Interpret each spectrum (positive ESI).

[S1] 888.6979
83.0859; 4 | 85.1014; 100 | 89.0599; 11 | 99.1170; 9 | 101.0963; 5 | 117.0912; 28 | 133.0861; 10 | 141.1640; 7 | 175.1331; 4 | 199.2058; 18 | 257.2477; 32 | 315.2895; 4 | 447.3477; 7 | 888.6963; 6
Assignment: Ion C46H98NO14+, likely [M+NH4]+ of C46H94O14; structure open. A better scan would help confirm this. Confidence 0.72. Retention 6.2 min.
Annotated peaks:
  888.6963 = C46H98NO14+ (precursor)
  447.3477 = C28H47O4+
  315.2895 = C19H39O3+
  257.2477 = C16H33O2+
  199.2058 = C13H27O+
  175.1331 = C9H19O3+
  141.1640 = C10H21+
  133.0861 = C6H13O3+
  117.0912 = C6H13O2+
  101.0963 = C6H13O+
  99.1170 = C7H15+
  89.0599 = C4H9O2+
  85.1014 = C6H13+
  83.0859 = C6H11+

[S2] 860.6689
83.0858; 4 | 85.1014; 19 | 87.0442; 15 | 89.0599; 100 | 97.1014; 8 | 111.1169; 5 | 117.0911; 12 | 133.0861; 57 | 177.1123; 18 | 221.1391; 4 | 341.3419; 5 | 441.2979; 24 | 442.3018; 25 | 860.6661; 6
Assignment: Ion formula probably C44H94NO14+. Confidence 0.80. Retention 6.2 min.
Annotated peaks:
  860.6661 = C44H94NO14+ (precursor)
  442.3018 = C20H44NO9+
  441.2979 = C28H41O4+
  341.3419 = C22H45O2+
  221.1391 = C10H21O5+
  177.1123 = C8H17O4+
  133.0861 = C6H13O3+
  117.0911 = C6H13O2+
  111.1169 = C8H15+
  97.1014 = C7H13+
  89.0599 = C4H9O2+
  87.0442 = C4H7O2+
  85.1014 = C6H13+
  83.0858 = C6H11+

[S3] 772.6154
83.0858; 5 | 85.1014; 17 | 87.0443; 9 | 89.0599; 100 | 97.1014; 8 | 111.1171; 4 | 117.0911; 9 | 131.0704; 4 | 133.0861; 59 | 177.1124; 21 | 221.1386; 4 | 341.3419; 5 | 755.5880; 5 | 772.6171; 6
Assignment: Likely CCCCCCCCCCCCCCCCCCOCCOCCOCCOCCOCCOCCOCCOCCOCCOCCOCCO or a close isomer (C40H82O12, [M+NH4]+). Class: Organooxygen compounds. Confidence 0.71. Retention 6.2 min.
Chance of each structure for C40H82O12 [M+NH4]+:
  CCCCCCCCCCCCCCCCCCOCCOCCOCCOCCOCCOCCOCCOCCOCCOCCOCCO (0.71)
  not listed (0.29)
Annotated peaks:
  772.6171 = C40H86NO12+ (precursor)
  755.5880 = C40H83O12+ (loss of NH3)
  341.3419 = C22H45O2+
  177.1124 = C8H17O4+
  133.0861 = C6H13O3+
  117.0911 = C6H13O2+
  111.1171 = C8H15+
  97.1014 = C7H13+
  89.0599 = C4H9O2+
  87.0443 = C4H7O2+
  85.1014 = C6H13+
  83.0858 = C6H11+

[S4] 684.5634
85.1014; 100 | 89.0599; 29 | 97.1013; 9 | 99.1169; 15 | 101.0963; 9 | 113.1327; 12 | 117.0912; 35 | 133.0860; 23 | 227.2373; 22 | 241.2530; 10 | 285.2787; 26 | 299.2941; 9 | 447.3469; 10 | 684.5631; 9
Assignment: Ion C36H78NO10+, likely [M+NH4]+ of C36H74O10; structure open. Class: Organooxygen compounds. Confidence 0.75. Retention 6.1 min.
Chance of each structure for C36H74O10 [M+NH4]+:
  CCCCCCCCCCOCC(C)OCC(C)OCC(C)OCC(C)OCC(C)OCC(C)OCC(C)OCCOCCOC (in silico) (0.07)
  CCCCCCCCCCCCOCC(C)OCC(C)OCC(C)OCC(C)OCC(C)OCC(C)OCCOCCOCCO (0.05)
  not listed (0.88)
Annotated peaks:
  684.5631 = C36H78NO10+ (precursor)
  299.2941 = C19H39O2+
  285.2787 = C18H37O2+
  241.2530 = C16H33O+
  227.2373 = C15H31O+
  117.0912 = C6H13O2+
  113.1327 = C8H17+
  101.0963 = C6H13O+
  99.1169 = C7H15+
  97.1013 = C7H13+
  85.1014 = C6H13+

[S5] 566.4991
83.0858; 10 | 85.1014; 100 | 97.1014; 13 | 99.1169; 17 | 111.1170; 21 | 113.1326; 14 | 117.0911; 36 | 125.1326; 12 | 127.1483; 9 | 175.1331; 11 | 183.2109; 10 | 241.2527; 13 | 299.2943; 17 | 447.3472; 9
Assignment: Ion C31H68NO7+, likely [M+NH4]+ of C31H64O7; structure open. Confidence 0.88. Retention 6.2 min.
Annotated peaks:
  299.2943 = C19H39O2+
  241.2527 = C16H33O+
  183.2109 = C13H27+
  175.1331 = C9H19O3+
  127.1483 = C9H19+
  125.1326 = C9H17+
  117.0911 = C6H13O2+
  113.1326 = C8H17+
  111.1170 = C8H15+
  99.1169 = C7H15+
  97.1014 = C7H13+
  85.1014 = C6H13+
  83.0858 = C6H11+

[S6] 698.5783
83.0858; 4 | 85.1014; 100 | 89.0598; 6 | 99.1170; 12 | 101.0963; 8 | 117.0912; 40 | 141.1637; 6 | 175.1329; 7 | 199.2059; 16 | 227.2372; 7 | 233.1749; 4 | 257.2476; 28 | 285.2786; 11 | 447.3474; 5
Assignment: Ion C37H80NO10+, likely [M+NH4]+ of C37H76O10; structure open. Confidence 0.82. Retention 6.2 min.
Chance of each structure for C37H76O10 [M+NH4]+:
  CCCCCCCCCCOCC(C)OCC(C)OCC(C)OCC(C)OCC(C)OCC(C)OCC(C)OCC(C)OCC(C)O (in silico) (0.19)
  not listed (0.81)
Annotated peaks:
  285.2786 = C18H37O2+
  257.2476 = C16H33O2+
  227.2372 = C15H31O+
  199.2059 = C13H27O+
  175.1329 = C9H19O3+
  141.1637 = C10H21+
  117.0912 = C6H13O2+
  101.0963 = C6H13O+
  99.1170 = C7H15+
  85.1014 = C6H13+
  83.0858 = C6H11+

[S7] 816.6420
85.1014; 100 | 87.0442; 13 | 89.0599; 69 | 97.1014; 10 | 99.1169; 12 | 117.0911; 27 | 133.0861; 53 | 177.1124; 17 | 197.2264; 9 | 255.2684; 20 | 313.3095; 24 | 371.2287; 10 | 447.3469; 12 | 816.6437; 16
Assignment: Tentatively CCCCCCCCCCCCCOCCOCCOCCOCCOCCOCCOCCOCCOCCOCCOCCOCCOCCCCC or a related isomer (C42H86O13, [M+NH4]+). Class: Organooxygen compounds. Confidence 0.51. Retention 6.2 min.
Annotated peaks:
  816.6437 = C42H90NO13+ (precursor)
  447.3469 = C28H47O4+
  371.2287 = C16H35O9+
  313.3095 = C20H41O2+
  255.2684 = C17H35O+
  197.2264 = C14H29+
  177.1124 = C8H17O4+
  133.0861 = C6H13O3+
  117.0911 = C6H13O2+
  99.1169 = C7H15+
  97.1014 = C7H13+
  89.0599 = C4H9O2+
  87.0442 = C4H7O2+
  85.1014 = C6H13+

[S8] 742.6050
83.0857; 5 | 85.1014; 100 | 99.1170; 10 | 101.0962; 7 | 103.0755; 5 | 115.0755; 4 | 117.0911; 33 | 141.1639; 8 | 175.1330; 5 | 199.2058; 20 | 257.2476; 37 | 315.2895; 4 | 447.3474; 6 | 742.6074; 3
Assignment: Ion C39H84NO11+, likely [M+NH4]+ of C39H80O11; structure open. Class: Organooxygen compounds. A better scan would help confirm this. Confidence 0.79. Retention 6.2 min.
Annotated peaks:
  742.6074 = C39H84NO11+ (precursor)
  315.2895 = C19H39O3+
  257.2476 = C16H33O2+
  199.2058 = C13H27O+
  175.1330 = C9H19O3+
  141.1639 = C10H21+
  117.0911 = C6H13O2+
  115.0755 = C6H11O2+
  103.0755 = C5H11O2+
  101.0962 = C6H13O+
  99.1170 = C7H15+
  85.1014 = C6H13+
  83.0857 = C6H11+

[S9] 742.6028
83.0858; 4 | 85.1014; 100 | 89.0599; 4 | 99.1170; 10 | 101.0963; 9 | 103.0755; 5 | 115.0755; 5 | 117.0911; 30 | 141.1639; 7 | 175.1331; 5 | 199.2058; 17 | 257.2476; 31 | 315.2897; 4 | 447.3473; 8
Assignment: Ion C39H84NO11+, likely [M+NH4]+ of C39H80O11; structure open. Class: Organooxygen compounds. A better scan would help confirm this. Confidence 0.78. Retention 6.1 min.
Annotated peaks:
  315.2897 = C19H39O3+
  257.2476 = C16H33O2+
  199.2058 = C13H27O+
  175.1331 = C9H19O3+
  141.1639 = C10H21+
  117.0911 = C6H13O2+
  115.0755 = C6H11O2+
  103.0755 = C5H11O2+
  101.0963 = C6H13O+
  99.1170 = C7H15+
  85.1014 = C6H13+

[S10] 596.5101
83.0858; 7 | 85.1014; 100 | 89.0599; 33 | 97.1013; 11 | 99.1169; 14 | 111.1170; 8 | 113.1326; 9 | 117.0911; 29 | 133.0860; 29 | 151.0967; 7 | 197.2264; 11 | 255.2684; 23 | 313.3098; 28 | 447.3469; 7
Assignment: Ion C32H70NO8+, likely [M+NH4]+ of C32H66O8; structure open. Confidence 0.73. Retention 6.2 min.
Chance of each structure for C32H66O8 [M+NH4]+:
  CCCCCCCCCCCCCCOCC(C)OCC(C)OCC(C)OCC(C)OCCOCCOCCO (0.27)
  CCCCCCCCCCCCCOCC(C)OCC(C)OCC(C)OCC(C)OCC(C)OCCOCCO (0.09)
  CCCCCCCCCCCCCCCOCC(C)OCC(C)OCC(C)OCCOCCOCCOCCO (0.06)
  CCCCCCCCCCCCCCCCCCOCCOCCOCCOCCOCCOCCOCCO (0.03)
  not listed (0.55)
Annotated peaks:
  313.3098 = C20H41O2+
  255.2684 = C17H35O+
  197.2264 = C14H29+
  151.0967 = C6H15O4+
  117.0911 = C6H13O2+
  113.1326 = C8H17+
  111.1170 = C8H15+
  99.1169 = C7H15+
  97.1013 = C7H13+
  85.1014 = C6H13+
  83.0858 = C6H11+

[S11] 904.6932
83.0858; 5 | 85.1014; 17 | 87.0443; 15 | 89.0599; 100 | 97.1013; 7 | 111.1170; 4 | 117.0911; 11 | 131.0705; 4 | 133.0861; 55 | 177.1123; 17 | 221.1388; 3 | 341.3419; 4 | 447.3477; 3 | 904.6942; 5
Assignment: Ion C46H98NO15+, likely [M+NH4]+ of C46H94O15; structure open. Class: Organooxygen compounds. Confidence 0.88. Retention 6.2 min.
Chance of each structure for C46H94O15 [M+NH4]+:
  CCCCCCCCCCCCCCCCCCOCCOCCOCCOCCOCCOCCOCCOCCOCCOCCOCCOCCOCCOCCO (0.48)
  not listed (0.52)
Annotated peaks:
  904.6942 = C46H98NO15+ (precursor)
  177.1123 = C8H17O4+
  133.0861 = C6H13O3+
  131.0705 = C6H11O3+
  117.0911 = C6H13O2+
  111.1170 = C8H15+
  97.1013 = C7H13+
  89.0599 = C4H9O2+
  87.0443 = C4H7O2+
  85.1014 = C6H13+
  83.0858 = C6H11+

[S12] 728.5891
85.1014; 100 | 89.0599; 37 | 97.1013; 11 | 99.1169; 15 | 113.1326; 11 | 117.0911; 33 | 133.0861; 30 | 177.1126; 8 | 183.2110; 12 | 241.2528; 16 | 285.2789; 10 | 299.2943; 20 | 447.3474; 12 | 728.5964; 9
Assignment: Tentatively CCCCCCCCCCCCCCCCCCOCCOCCOCCOCCOCCOCCOCCOCCOCCOCCO or a related isomer (C38H78O11, [M+NH4]+). Class: Organooxygen compounds. Confidence 0.52. Retention 6.1 min.
Chance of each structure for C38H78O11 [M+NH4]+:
  CCCCCCCCCCCCCOCC(C)OCC(C)OCC(C)OCC(C)OCC(C)OCCOCCOCCOCCOCCO (0.13)
  CCCCCCCCCCCCCCOCC(C)OCC(C)OCC(C)OCC(C)OCCOCCOCCOCCOCCOCCO (0.06)
  CCCCCCCCCCCCCCCCCCOCCOCCOCCOCCOCCOCCOCCOCCOCCOCCO (0.05)
  not listed (0.76)
Annotated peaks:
  728.5964 = C38H82NO11+ (precursor)
  299.2943 = C19H39O2+
  285.2789 = C18H37O2+
  241.2528 = C16H33O+
  183.2110 = C13H27+
  117.0911 = C6H13O2+
  113.1326 = C8H17+
  99.1169 = C7H15+
  97.1013 = C7H13+
  85.1014 = C6H13+

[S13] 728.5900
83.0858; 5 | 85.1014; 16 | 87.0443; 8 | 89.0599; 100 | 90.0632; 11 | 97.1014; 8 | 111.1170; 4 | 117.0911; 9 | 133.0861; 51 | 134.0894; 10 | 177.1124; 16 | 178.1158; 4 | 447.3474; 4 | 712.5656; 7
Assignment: Tentatively CCCCCCCCCCCCCCCCCCOCCOCCOCCOCCOCCOCCOCCOCCOCCOCCO or a related isomer (C38H78O11, [M+NH4]+). Class: Organooxygen compounds. Confidence 0.52. Retention 6.2 min.
Chance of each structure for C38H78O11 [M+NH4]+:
  CCCCCCCCCCCCCCCCCCOCCOCCOCCOCCOCCOCCOCCOCCOCCOCCO (0.52)
  not listed (0.48)
Annotated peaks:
  117.0911 = C6H13O2+
  97.1014 = C7H13+
  87.0443 = C4H7O2+
  85.1014 = C6H13+
  83.0858 = C6H11+

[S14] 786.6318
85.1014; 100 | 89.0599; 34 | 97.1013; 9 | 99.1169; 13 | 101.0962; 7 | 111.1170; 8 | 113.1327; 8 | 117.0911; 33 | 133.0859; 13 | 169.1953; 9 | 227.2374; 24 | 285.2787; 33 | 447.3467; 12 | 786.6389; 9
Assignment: Ion C41H88NO12+, likely [M+NH4]+ of C41H84O12; structure open. A better scan would help confirm this. Confidence 0.79. Retention 6.2 min.
Annotated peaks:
  786.6389 = C41H88NO12+ (precursor)
  285.2787 = C18H37O2+
  227.2374 = C15H31O+
  169.1953 = C12H25+
  117.0911 = C6H13O2+
  113.1327 = C8H17+
  111.1170 = C8H15+
  101.0962 = C6H13O+
  99.1169 = C7H15+
  97.1013 = C7H13+
  85.1014 = C6H13+

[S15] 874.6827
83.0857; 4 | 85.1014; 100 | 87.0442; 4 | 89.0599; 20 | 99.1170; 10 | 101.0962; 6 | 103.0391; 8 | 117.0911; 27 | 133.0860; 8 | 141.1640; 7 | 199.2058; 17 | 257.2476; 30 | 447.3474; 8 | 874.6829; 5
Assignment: Ion formula probably C45H96NO14+. A better scan would help confirm this. Confidence 0.72. Retention 6.1 min.
Annotated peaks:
  874.6829 = C45H96NO14+ (precursor)
  447.3474 = C28H47O4+
  257.2476 = C16H33O2+
  199.2058 = C13H27O+
  141.1640 = C10H21+
  133.0860 = C6H13O3+
  117.0911 = C6H13O2+
  103.0391 = C4H7O3+
  101.0962 = C6H13O+
  99.1170 = C7H15+
  89.0599 = C4H9O2+
  87.0442 = C4H7O2+
  85.1014 = C6H13+
  83.0857 = C6H11+

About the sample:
Species: Amycolatopsis
Acquired on: Q-Exactive
Preparation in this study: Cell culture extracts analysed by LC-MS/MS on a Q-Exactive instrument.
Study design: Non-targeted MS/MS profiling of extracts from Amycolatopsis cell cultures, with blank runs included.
Material: cell culture extract
Method: Q-Exactive LC-MS/MS
Data set: Amycolatopsis Extracts
